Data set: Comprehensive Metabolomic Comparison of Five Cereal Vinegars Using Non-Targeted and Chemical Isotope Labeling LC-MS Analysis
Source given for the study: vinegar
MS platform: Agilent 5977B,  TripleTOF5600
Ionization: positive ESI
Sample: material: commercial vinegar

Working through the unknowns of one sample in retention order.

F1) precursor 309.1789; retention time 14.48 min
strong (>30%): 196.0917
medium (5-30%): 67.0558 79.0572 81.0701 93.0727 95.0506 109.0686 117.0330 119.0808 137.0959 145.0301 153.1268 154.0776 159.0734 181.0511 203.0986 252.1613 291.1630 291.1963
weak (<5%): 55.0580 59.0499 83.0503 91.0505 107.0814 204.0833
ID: By mass alone: 119.0808 C4H11N2O2+, 81.0701 C6H9+.

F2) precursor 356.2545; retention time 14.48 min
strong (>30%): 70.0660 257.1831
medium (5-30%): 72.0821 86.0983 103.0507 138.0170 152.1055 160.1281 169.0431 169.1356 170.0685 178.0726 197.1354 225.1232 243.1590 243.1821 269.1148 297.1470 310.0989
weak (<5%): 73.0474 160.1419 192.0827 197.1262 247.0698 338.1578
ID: By mass alone: 72.0821 C4H10N+, 70.0660 C4H8N+.

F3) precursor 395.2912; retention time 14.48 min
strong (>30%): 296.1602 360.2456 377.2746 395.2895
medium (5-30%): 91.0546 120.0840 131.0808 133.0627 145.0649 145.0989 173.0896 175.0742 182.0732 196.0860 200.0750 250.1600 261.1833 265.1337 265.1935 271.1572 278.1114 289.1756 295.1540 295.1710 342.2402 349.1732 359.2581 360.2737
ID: By mass alone: 131.0808 C5H11N2O2+, 91.0546 C7H7+.

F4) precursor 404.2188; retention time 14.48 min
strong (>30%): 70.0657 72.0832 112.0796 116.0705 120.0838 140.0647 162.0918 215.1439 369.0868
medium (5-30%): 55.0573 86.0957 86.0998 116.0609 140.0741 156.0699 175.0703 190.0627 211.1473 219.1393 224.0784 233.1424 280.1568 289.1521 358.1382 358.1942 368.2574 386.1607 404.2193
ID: By mass alone: 116.0705 C5H10NO2+, 86.0957 C5H12N+, 70.0657 C4H8N+.

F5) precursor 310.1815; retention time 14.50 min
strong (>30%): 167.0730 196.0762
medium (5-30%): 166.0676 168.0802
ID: Candidate ion formulas, none certain: C20H24NO2+ (score 0.55, explains 69%). Assuming C20H24NO2+: main product ions: 196.0762 C13H10NO+, 168.0802 C12H10N+.

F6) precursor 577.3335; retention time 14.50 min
strong (>30%): 171.1146 228.1338 [C10H18N3O3+] 271.1795 [C17H23N2O+] 299.1690 367.2270 384.2557 412.2621
medium (5-30%): 86.0985 141.0662 [C6H9N2O2+] 157.1433 158.0931 [C6H12N3O2+] 166.0830 [C4H12N3O4+] 183.1152 185.1301 186.0841 197.1268 242.1495 [C11H20N3O3+] 254.1577 281.1465 [C9H21N4O6+] 312.1573 332.1229 332.1615 [C17H22N3O4+] 339.2503 384.2750 412.2423 [C20H34N3O6+] 446.2386 [C22H32N5O5+] 531.2342 531.2911 [C26H39N6O6+ (C2H6O lost)]
ID: Ion C28H45N6O7+, likely [M+H]+ of C28H44N6O7; structure open. Estimated probability 0.78.

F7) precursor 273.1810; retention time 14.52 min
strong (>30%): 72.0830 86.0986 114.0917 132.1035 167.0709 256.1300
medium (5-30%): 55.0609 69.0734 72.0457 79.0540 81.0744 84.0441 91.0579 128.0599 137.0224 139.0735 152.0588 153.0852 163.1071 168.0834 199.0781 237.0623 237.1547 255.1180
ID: By mass alone: 163.1071 C6H15N2O3+, 84.0441 C4H6NO+, 79.0540 C6H7+, 72.0457 C3H6NO+.

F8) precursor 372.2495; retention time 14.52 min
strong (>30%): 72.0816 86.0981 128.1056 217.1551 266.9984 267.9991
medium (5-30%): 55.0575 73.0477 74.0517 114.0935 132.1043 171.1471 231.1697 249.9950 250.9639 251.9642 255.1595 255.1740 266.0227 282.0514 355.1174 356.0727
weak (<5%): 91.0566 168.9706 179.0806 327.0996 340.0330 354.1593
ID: Ion C18H34N3O5+, likely [M+H]+ of C18H33N3O5; structure open. Much of the strong signal is not assigned to this ion.

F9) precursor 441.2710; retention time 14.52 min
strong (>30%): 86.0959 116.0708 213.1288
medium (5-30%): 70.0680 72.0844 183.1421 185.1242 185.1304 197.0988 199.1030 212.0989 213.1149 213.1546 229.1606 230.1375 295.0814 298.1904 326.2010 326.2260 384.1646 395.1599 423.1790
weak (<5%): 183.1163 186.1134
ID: By mass alone: 116.0708 C5H10NO2+, 86.0959 C5H12N+.

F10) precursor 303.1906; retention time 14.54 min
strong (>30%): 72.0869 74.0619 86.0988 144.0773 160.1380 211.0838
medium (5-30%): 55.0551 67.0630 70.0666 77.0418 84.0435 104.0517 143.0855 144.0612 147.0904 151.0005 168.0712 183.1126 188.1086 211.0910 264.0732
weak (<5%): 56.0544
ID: By mass alone: 143.0855 C11H11+, 55.0551 C4H7+.

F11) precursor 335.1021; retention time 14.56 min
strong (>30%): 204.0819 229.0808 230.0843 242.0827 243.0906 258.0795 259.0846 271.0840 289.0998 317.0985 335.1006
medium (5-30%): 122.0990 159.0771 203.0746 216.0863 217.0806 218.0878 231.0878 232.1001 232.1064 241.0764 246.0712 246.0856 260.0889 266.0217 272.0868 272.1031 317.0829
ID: Ion C19H15N2O4+, likely [M+H]+ of C19H14N2O4; structure open.

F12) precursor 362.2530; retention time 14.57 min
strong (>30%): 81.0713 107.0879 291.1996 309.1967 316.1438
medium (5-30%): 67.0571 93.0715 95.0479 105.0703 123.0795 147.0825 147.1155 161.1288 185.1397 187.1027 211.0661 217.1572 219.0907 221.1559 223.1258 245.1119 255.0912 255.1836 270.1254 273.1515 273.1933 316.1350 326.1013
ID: By mass alone: 105.0703 C8H9+.

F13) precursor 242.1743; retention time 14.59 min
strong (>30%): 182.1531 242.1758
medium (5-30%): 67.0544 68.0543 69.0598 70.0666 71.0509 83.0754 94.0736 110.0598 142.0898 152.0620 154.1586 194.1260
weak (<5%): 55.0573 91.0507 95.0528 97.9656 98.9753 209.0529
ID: Candidate ion formulas, none certain: C13H24NO3+ (score 0.15, explains 31%). Mass differences fit C2H4O2 to 182.1531. By mass alone: 154.1586 C10H20N+, 67.0544 C5H7+.

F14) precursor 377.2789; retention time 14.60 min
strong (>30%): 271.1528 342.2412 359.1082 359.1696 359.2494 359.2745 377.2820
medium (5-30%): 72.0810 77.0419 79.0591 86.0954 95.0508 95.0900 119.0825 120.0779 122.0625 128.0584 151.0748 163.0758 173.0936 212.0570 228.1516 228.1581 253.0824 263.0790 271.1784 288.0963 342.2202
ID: Tentative composition C22H37N2O3+.

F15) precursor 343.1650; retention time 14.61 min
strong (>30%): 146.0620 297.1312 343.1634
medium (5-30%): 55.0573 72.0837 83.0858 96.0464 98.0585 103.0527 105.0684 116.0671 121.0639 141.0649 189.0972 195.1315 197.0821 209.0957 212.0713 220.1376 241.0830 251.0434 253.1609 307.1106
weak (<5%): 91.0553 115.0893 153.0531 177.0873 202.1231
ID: Tentative composition C19H23N2O4+.
